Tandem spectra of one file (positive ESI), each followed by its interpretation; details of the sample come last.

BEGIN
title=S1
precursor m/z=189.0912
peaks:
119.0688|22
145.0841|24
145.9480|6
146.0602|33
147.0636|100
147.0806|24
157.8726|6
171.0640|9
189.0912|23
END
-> Likely siloxane background ion. Estimated probability 0.95. tR 1.0 min.

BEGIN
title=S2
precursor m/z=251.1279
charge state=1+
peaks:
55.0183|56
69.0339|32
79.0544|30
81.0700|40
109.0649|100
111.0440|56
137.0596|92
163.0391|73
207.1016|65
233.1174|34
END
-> Composition C14H19O4+; not identified further. This scan alone may not settle the call. Estimated probability 0.98. tR 1.1 min.
Fragment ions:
- m/z 55.0183 C3H3O+ (C11H16O3 lost)
- m/z 69.0339 C4H5O+ (C10H14O3 lost)
- m/z 79.0544 C6H7+ (C8H12O4 lost)
- m/z 81.0700 C6H9+ (C8H10O4 lost)
- m/z 109.0649 C7H9O+ (C7H10O3 lost)
- m/z 111.0440 C6H7O2+ (C8H12O2 lost)
- m/z 137.0596 C8H9O2+ (C6H10O2 lost)
- m/z 163.0391 C9H7O3+ (C5H12O lost)
- m/z 207.1016 C12H15O3+ (C2H4O lost)
- m/z 233.1174 C14H17O3+ (H2O lost)

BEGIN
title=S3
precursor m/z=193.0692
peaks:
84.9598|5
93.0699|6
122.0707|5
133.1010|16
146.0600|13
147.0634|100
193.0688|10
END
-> Likely siloxane background ion. Estimated probability 0.95. tR 2.3 min.

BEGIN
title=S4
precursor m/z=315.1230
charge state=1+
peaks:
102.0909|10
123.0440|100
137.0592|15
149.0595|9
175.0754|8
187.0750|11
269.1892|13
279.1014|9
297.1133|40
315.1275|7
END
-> C18H19O5+; most likely C18H18O5 as [M+H]+. No structure assigned. Estimated probability 0.73. tR 2.4 min.
Fragment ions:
- m/z 123.0440 C7H7O2+ (C11H12O3 lost)
- m/z 137.0592 C8H9O2+ (C10H10O3 lost)
- m/z 149.0595 C9H9O2+ (C9H10O3 lost)
- m/z 175.0754 C11H11O2+ (C7H8O3 lost)
- m/z 187.0750 C12H11O2+ (C6H8O3 lost)
- m/z 279.1014 C18H15O3+ (2 H2O lost)

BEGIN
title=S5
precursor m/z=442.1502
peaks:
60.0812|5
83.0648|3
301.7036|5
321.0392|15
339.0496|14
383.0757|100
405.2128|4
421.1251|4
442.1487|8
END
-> Losses from the precursor: C3H9N to 383.0757. Candidate ion formulas, none certain: C23H24NO8+, score 0.46. tR 2.6 min.

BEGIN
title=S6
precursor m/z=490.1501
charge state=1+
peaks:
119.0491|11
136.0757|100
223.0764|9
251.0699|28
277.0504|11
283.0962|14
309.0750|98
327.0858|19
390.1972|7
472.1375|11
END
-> Ion formula probably C27H24NO8+. Class: Carboxylic acids and derivatives. Estimated probability 0.89. tR 2.6 min.
Fragment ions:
- m/z 119.0491 C8H7O+
- m/z 136.0757 C8H10NO+
- m/z 251.0699 C16H11O3+
- m/z 277.0504 C17H9O4+
- m/z 283.0962 C17H15O4+
- m/z 309.0750 C18H13O5+ (C9H11NO3 lost)
- m/z 327.0858 C18H15O6+ (C9H9NO2 lost)

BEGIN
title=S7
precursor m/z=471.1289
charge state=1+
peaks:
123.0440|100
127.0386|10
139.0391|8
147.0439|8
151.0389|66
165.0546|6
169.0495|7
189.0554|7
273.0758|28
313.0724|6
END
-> Ion formula probably C24H23O10+. Estimated probability 0.82. tR 2.8 min.
Fragment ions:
- m/z 123.0440 C7H7O2+
- m/z 127.0386 C6H7O3+
- m/z 139.0391 C7H7O3+
- m/z 147.0439 C9H7O2+
- m/z 151.0389 C8H7O3+
- m/z 165.0546 C9H9O3+
- m/z 169.0495 C8H9O4+
- m/z 189.0554 C11H9O3+
- m/z 273.0758 C15H13O5+ (C9H10O5 lost)

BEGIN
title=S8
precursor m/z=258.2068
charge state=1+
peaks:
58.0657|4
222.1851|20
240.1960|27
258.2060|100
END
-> C14H28NO3+; most likely C14H27NO3 as [M+H]+. No structure assigned. Estimated probability 0.74. tR 2.8 min.
Ranked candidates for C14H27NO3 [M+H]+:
- CC1NC(CCCCCCCC(=O)O)CCC1O 12%
- none of these 88%
Fragment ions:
- m/z 58.0657 C3H8N+
- m/z 222.1851 C14H24NO+ (2 H2O lost)
- m/z 240.1960 C14H26NO2+ (H2O lost)
- m/z 258.2060 C14H28NO3+ precursor

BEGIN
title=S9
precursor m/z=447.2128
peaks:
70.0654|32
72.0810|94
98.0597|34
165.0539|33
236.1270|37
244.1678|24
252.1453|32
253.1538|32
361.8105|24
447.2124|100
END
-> Small ions: 98.0597 C5H8NO+, 72.0810 C4H10N+, 70.0654 C4H8N+. Commonly read as 70.0654 (proline immonium), though other structures fit. tR 2.9 min.

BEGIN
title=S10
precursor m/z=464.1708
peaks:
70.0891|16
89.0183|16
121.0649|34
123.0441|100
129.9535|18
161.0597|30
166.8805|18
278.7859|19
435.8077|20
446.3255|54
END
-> Ion formula probably C26H26NO7+. This scan alone may not settle the call. Estimated probability 0.81. tR 3.0 min.
Fragment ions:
- m/z 121.0649 C8H9O+
- m/z 123.0441 C7H7O2+
- m/z 161.0597 C10H9O2+

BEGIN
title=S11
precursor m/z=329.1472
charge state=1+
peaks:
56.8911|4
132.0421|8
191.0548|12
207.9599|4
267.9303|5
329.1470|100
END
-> C16H22N2NaO4+; most likely C16H22N2O4 as [M+Na]+. No structure assigned. Estimated probability 0.77. tR 3.0 min.
Fragment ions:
- m/z 132.0421 C6H7NNaO+ (C10H15NO3 lost)
- m/z 191.0548 C8H10NNaO3+•
- m/z 329.1470 C16H22N2NaO4+ precursor

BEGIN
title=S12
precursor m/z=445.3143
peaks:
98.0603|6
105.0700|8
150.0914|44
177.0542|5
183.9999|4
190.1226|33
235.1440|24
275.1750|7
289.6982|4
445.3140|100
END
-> Ion formula probably C27H42NO4+. The selected precursor is its M+1 isotope peak. Estimated probability 0.53. tR 3.1 min.

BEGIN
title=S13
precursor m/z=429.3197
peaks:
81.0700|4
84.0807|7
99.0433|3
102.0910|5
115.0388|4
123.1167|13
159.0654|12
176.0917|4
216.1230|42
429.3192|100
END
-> Small ions: 159.0654 C7H11O4+, 123.1167 C9H15+, 115.0388 C5H7O3+, 102.0910 C5H12NO+, 84.0807 C5H10N+, 81.0700 C6H9+. Commonly read as 84.0807 (lysine or pipecolate immonium), though other structures fit. tR 3.1 min.

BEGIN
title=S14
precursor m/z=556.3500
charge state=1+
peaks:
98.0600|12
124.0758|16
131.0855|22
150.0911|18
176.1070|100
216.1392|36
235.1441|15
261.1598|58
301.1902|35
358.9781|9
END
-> Small ions: 150.0911 C9H12NO+, 131.0855 C10H11+, 124.0758 C7H10NO+, 98.0600 C5H8NO+. tR 3.1 min.

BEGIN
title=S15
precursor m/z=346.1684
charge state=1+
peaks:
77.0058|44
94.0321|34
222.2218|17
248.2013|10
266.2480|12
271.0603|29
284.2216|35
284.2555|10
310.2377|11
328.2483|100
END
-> Composition C16H28NO5S+; not identified further. This scan alone may not settle the call. tR 3.2 min.

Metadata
Source given for the study: environmental samples
MS platform: Q Exactive
Method: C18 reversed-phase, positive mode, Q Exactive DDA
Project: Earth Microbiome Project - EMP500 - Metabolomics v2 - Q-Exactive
